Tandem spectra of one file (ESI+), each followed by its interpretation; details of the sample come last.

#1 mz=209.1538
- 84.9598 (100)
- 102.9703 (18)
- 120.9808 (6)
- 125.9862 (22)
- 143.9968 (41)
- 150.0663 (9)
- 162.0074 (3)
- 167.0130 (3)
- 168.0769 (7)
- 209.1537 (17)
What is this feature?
Composition C13H21O2+; not identified further. A better scan would help confirm this. Some main peaks are unassigned, so the spectrum may be mixed. Retention time: 3.5 min.

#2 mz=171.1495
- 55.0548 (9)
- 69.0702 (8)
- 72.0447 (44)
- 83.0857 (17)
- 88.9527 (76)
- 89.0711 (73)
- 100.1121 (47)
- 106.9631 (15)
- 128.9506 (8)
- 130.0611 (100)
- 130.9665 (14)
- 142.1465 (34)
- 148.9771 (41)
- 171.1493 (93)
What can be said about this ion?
Ion C9H19N2O+, likely [M+H]+ of C9H18N2O; structure open. Retention time: 3.4 min.

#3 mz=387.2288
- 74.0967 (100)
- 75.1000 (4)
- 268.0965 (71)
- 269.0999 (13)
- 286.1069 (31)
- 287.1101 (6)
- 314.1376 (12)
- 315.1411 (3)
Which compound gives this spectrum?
Ion C22H31N2O4+, likely [M+H]+ of C22H30N2O4; structure open. Confidence 0.90. Retention time: 3.6 min.
Annotated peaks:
74.0967 C4H12N+
286.1069 C16H16NO4+ loss of C6H15N
314.1376 C18H20NO4+ loss of C4H11N

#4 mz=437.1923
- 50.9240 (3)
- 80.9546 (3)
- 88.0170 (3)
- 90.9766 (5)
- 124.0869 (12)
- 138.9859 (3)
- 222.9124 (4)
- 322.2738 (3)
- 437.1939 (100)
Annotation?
Ion formula probably C24H30NaO6+. A better scan would help confirm this. Retention time: 3.7 min.

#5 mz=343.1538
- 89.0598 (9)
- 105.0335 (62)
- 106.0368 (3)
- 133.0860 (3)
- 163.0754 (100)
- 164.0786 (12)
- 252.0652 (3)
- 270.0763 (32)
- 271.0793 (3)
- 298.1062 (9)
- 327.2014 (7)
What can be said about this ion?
Tentatively Di(propylene glycol) dibenzoate, CC(COCC(C)OC(=O)c1ccccc1)OC(=O)c1ccccc1 or a related isomer (C20H22O5, [M+H]+). A better scan would help confirm this. Confidence 0.69. Retention time: 3.4 min.
Possible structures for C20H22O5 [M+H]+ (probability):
Di(propylene glycol) dibenzoate, CC(COCC(C)OC(=O)c1ccccc1)OC(=O)c1ccccc1 (11%)
2-(2-benzoyloxypropoxy)propyl benzoate, CC(COC(=O)c1ccccc1)OCC(C)OC(=O)c1ccccc1 (8%)
3-(3-benzoyloxypropoxy)propyl benzoate, O=C(OCCCOCCCOC(=O)c1ccccc1)c1ccccc1 (5%)
none of these (76%)
Annotated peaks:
105.0335 C7H5O+
163.0754 C10H11O2+ loss of C10H12O3

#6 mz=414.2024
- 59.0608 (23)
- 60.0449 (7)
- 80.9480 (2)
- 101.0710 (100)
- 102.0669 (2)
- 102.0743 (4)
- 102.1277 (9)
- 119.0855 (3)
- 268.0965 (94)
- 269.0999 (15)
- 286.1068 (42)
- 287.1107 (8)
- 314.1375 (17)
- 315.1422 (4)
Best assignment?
Ranked ion formulas (unconfirmed): C22H28N3O5+, score 0.57. The first would be C22H27N3O5 as [M+H]+. Under C22H28N3O5+: fragment formulas: 314.1375 C18H20NO4+, 286.1068 C16H16NO4+, 268.0965 C16H14NO3+, 102.1277 C6H16N+, 101.0710 C4H9N2O+, 60.0449 C2H6NO+, 59.0608 C2H7N2+. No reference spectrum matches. Retention time: 3.6 min.

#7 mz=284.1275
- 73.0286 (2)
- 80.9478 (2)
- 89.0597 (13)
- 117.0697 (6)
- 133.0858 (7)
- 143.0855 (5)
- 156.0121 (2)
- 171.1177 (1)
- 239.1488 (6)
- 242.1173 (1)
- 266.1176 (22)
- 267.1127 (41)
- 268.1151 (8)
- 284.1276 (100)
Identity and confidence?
Neutral losses: H2O to 266.1176. Small ions: 143.0855 C11H11+, 117.0697 C9H9+, 89.0597 C4H9O2+. No confident formula. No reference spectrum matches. Retention time: 3.4 min.

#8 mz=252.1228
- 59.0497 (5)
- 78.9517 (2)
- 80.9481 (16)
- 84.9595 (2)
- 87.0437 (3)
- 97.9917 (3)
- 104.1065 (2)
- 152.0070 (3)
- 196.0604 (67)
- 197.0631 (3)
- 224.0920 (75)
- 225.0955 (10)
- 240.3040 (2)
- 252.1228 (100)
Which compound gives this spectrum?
Likely CCOC(=O)c1cc(C(=O)OCC)c(C)nc1C (C13H17NO4, [M+H]+). Confidence 0.74. Retention time: 3.5 min.
Possible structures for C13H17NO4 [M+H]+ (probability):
CCOC(=O)c1cc(C(=O)OCC)c(C)nc1C (74%)
none of these (26%)
Annotated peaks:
59.0497 C3H7O+ loss of C10H11NO3
196.0604 C9H10NO4+ loss of C4H8
224.0920 C11H14NO4+ loss of C2H4
252.1228 C13H18NO4+ (precursor)

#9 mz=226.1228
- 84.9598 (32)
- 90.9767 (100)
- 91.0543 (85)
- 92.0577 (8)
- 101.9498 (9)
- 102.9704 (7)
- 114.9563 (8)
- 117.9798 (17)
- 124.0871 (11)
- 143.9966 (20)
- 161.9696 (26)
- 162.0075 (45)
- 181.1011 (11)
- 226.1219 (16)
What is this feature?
Ion formula probably C15H16NO+. Some main peaks are unassigned, so the spectrum may be mixed. Retention time: 3.4 min.

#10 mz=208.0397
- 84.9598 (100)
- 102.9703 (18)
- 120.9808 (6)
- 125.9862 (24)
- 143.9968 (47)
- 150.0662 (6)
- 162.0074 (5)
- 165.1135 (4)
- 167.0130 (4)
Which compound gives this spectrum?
Likely calcium adduct ion: CaC7H10N3O2+. Confidence 0.80. Retention time: 3.4 min.

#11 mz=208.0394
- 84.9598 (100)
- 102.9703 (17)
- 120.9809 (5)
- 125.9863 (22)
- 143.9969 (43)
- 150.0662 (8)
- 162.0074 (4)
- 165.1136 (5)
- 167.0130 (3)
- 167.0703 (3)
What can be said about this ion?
Likely inorganic or metal-containing ion. Confidence 0.80. Retention time: 3.7 min.

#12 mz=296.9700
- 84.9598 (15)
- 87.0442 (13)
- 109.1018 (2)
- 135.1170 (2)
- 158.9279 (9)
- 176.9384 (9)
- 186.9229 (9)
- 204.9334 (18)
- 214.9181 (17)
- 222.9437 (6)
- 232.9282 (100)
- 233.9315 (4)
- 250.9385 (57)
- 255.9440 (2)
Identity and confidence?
Likely inorganic or metal-containing ion. Confidence 0.80. Retention time: 3.5 min.

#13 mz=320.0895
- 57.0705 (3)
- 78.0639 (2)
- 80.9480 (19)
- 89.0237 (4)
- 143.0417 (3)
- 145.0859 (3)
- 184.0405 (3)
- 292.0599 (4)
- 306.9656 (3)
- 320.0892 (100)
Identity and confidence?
Ion formula probably C17H15NNaO4+. This ion alone may not settle the call. Retention time: 3.4 min.

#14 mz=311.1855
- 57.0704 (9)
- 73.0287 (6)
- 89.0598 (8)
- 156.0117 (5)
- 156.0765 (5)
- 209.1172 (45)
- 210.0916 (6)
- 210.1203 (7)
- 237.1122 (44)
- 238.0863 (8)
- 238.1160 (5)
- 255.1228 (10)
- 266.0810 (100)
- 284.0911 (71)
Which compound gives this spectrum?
Ion formula probably C17H27O5+. A better scan would help confirm this. Some main peaks are unassigned, so the spectrum may be mixed. Retention time: 3.5 min.

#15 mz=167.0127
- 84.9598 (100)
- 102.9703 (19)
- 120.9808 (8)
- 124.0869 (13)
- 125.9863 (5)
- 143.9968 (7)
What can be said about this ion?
Likely calcium adduct ion: CaC5H7N2O2+. Confidence 0.89. Retention time: 3.7 min.

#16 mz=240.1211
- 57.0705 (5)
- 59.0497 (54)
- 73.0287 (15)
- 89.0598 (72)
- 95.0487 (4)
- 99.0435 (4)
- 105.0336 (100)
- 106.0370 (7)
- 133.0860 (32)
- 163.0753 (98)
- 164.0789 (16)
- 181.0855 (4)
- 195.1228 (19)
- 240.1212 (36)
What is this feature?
Small ions: 89.0598 C4H9O2+, 73.0287 C3H5O2+, 59.0497 C3H7O+. No confident formula. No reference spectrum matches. Retention time: 3.4 min.

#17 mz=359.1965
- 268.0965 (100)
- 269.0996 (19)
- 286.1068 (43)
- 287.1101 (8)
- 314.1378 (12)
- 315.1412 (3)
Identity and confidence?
Ion formula probably C20H27N2O4+. Some main peaks are unassigned, so the spectrum may be mixed. Retention time: 3.6 min.

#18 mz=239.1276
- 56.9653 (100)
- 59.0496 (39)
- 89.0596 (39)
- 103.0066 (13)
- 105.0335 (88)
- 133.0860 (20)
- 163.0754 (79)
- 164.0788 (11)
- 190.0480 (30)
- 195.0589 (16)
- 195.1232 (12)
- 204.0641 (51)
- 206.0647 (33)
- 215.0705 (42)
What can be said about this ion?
Ion C13H19O4+, likely [M+H]+ of C13H18O4; structure open. Some main peaks are unassigned, so the spectrum may be mixed. Retention time: 3.6 min.

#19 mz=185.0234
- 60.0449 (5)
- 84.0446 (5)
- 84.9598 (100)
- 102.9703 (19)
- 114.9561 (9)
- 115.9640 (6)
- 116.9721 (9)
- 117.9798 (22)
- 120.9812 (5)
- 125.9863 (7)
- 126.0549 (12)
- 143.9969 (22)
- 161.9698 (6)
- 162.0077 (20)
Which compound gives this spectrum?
Likely inorganic or metal-containing ion. Confidence 0.80. Retention time: 3.4 min.

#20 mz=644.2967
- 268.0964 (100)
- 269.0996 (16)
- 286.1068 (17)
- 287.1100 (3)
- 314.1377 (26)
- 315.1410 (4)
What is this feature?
Likely Coumarin 314, CCOC(=O)c1cc2cc3c4c(c2oc1=O)CCCN4CCC3 (C18H19NO4, [2M+NH4]+). This ion alone may not settle the call. Confidence 0.76. Retention time: 3.6 min.
Annotated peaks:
268.0964 C16H14NO3+
286.1068 C16H16NO4+
314.1377 C18H20NO4+

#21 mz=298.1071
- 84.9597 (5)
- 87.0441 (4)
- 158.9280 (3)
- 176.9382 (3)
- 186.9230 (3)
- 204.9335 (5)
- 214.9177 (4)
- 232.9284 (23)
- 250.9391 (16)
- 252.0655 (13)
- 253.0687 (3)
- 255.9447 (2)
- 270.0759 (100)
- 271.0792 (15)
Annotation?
Ion C17H16NO4+, likely [M+H]+ of C17H15NO4; structure open. Confidence 0.75. Retention time: 3.4 min.
Annotated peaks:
252.0655 C15H10NO3+ loss of C2H6O
270.0759 C15H12NO4+ loss of C2H4

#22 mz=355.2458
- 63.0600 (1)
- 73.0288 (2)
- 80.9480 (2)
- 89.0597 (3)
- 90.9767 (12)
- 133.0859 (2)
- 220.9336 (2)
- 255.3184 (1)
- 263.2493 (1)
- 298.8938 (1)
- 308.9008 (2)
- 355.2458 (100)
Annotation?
Composition C18H36NaO5+; not identified further. This ion alone may not settle the call. Retention time: 3.4 min.

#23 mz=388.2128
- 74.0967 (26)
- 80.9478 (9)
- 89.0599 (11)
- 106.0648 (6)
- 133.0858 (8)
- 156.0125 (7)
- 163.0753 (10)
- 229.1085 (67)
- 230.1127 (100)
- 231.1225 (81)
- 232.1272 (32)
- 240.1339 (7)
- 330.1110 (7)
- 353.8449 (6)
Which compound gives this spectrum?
Ion formula probably C22H30NO5+. This spectrum alone may not be enough to confirm it. Confidence 0.76. Retention time: 3.4 min.
Annotated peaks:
163.0753 C10H11O2+
229.1085 C11H17O5+ loss of C11H13N
231.1225 C11H19O5+ loss of C11H11N

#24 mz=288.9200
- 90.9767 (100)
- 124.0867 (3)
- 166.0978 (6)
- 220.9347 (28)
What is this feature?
Likely inorganic or metal-containing ion. Confidence 0.80. Retention time: 3.5 min.

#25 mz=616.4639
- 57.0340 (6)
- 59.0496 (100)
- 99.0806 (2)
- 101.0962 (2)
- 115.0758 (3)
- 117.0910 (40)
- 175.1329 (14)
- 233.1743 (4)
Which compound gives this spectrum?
Likely PPG (10), CC(O)COC(C)COC(C)COC(C)COC(C)COC(C)COC(C)COC(C)COC(C)COC(C)CO (C30H62O11, [M+NH4]+). Confidence 0.81. Retention time: 3.5 min.
Possible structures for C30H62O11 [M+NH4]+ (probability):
PPG (10), CC(O)COC(C)COC(C)COC(C)COC(C)COC(C)COC(C)COC(C)COC(C)COC(C)CO (81%)
CC(O)COC(C)COC(C)COC(C)COC(C)COCC(C)OCC(C)OCC(C)OCC(C)OCC(C)O (6%)
none of these (13%)
Annotated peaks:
57.0340 C3H5O+
59.0496 C3H7O+
117.0910 C6H13O2+
175.1329 C9H19O3+

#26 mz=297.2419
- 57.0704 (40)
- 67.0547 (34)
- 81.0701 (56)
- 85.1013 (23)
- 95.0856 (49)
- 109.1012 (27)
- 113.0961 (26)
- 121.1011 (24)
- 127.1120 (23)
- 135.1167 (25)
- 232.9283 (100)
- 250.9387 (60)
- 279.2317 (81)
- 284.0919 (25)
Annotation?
Composition C18H33O3+; not identified further. Confidence 0.97. Retention time: 3.4 min.
Annotated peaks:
57.0704 C4H9+
67.0547 C5H7+
81.0701 C6H9+
85.1013 C6H13+
95.0856 C7H11+
109.1012 C8H13+ loss of C10H20O3
113.0961 C7H13O+ loss of C11H20O2
121.1011 C9H13+ loss of C9H20O3
127.1120 C8H15O+ loss of C10H18O2
135.1167 C10H15+ loss of C8H18O3
279.2317 C18H31O2+ loss of H2O

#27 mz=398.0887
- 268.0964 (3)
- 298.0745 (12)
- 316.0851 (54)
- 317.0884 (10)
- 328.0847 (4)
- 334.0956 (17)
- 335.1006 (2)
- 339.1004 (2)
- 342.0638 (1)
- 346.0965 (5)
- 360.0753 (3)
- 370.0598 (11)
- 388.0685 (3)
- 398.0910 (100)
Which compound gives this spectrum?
Ranked ion formulas (unconfirmed): C17H20NO8S+, score 0.13. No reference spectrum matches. Retention time: 3.6 min.

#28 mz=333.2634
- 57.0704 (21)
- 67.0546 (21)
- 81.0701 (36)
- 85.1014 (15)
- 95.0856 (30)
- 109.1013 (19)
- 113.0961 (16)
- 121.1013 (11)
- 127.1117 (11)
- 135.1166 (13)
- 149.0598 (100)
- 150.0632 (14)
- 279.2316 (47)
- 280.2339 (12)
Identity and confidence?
Composition C18H37O5+; not identified further. Confidence 1.00. Retention time: 3.4 min.
Annotated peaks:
57.0704 C4H9+
67.0546 C5H7+
81.0701 C6H9+
85.1014 C6H13+
95.0856 C7H11+
109.1013 C8H13+
113.0961 C7H13O+
121.1013 C9H13+
127.1117 C8H15O+
135.1166 C10H15+ loss of C8H22O5
279.2316 C18H31O2+ loss of 3 H2O

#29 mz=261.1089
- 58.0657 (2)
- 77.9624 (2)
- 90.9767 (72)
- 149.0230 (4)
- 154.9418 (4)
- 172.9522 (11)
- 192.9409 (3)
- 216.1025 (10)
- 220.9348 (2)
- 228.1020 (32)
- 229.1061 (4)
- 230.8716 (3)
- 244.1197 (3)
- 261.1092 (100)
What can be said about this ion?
Ion formula probably C13H18NaO4+. A better scan would help confirm this. Some main peaks are unassigned, so the spectrum may be mixed. Retention time: 3.4 min.

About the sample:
Source: Homo sapiens
Acquired on: Q Exactive
Run type: standard
Method: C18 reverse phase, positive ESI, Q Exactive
Extract: ethanol-water (9:1)
MassIVE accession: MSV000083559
